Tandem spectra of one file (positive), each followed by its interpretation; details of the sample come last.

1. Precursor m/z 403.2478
189.1274:100[C13H17O+] 161.1325:55[C12H17+] 285.2210:40[C20H29O+] 147.0805:36 149.0962:24 147.1167:22 119.0858:21[C9H11+] 74.0970:21 123.1170:20[C9H15+] 81.0705:20[C6H9+] 95.0860:20[C7H11+] 109.1015:18[C8H13+] 163.1118:17[C11H15O+] 190.1309:17 201.1275:16[C14H17O+] 107.0858:15[C8H11+] 133.1012:15 105.0702:14[C8H9+] 93.0704:13[C7H9+] 121.1013:13 229.1587:12[C16H21O+] 289.1776:11 267.2105:10[C20H27+] 173.1325:10 286.2245:10 203.1432:10[C14H19O+] 159.1167:10 175.1120:10[C12H15O+] 131.0857:10 69.0705:10[C5H9+] 135.1169:9 145.1014:9 243.1743:9[C17H23O+] 169.1012:9[C13H13+] 143.0856:8[C11H11+] 403.2474:8[C24H35O5+ precursor]
Call: C24H35O5+; most likely C24H34O5 as [M+H]+. No structure assigned. tR 544 s.

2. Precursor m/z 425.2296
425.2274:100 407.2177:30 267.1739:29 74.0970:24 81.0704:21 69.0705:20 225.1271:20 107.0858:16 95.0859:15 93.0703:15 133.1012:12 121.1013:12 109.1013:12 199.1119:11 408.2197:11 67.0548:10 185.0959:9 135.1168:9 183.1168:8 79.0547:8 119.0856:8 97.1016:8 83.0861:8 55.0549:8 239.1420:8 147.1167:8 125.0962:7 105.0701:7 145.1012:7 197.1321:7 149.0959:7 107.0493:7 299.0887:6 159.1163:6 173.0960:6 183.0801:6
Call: By mass alone: 125.0962 C8H13O+, 119.0856 C9H11+, 109.1013 C8H13+, 107.0858 C8H11+, 107.0493 C7H7O+, 105.0701 C8H9+, 97.1016 C7H13+, 95.0859 C7H11+, 93.0703 C7H9+, 83.0861 C6H11+, 81.0704 C6H9+, 79.0547 C6H7+, 74.0970 C4H12N+. No confident formula. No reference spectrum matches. tR 544 s.

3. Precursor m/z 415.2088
74.0970:100 161.0961:82[C11H13O+] 95.0859:57[C7H11+] 107.0858:51[C8H11+] 81.0704:50[C6H9+] 121.1013:49 133.1012:48 93.0703:45[C7H9+] 119.0857:43[C9H11+] 105.0701:40[C8H9+] 109.1015:39[C8H13+] 147.1167:36 145.1011:32 69.0705:31[C5H9+] 159.1167:29 135.1169:26 131.0855:26 89.0600:26 173.1322:26 397.1967:25 161.1324:24[C12H17+] 149.0959:24 67.0548:24[C5H7+] 57.0706:22[C4H9+] 147.0806:22 371.2204:21[C21H32NaO4+ (loss of CO2)] 107.0492:21[C7H7O+] 157.1012:21 171.1167:20 71.0498:19[C4H7O+] 183.1169:19[C14H15+] 79.0547:18[C6H7+] 91.0547:18[C7H7+] 123.0805:17[C8H11O+] 55.0549:17[C4H7+] 187.1117:16[C13H15O+]
Call: C22H32NaO6+; most likely C22H32O6 as [M+Na]+. No structure assigned. tR 545 s.

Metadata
Source given for the study: environmental samples
Mass spectrometer: Q Exactive HF
Study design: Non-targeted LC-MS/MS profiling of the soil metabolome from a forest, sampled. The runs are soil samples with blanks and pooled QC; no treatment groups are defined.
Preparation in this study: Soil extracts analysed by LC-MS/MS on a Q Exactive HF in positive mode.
Method: positive mode LC-MS/MS, Q Exactive HF
Material: forest soil
Setting: forest
Dataset: Tuebingen Forest Soil Meta-Metabolome
Tags: Soil, Meta-Metabolome
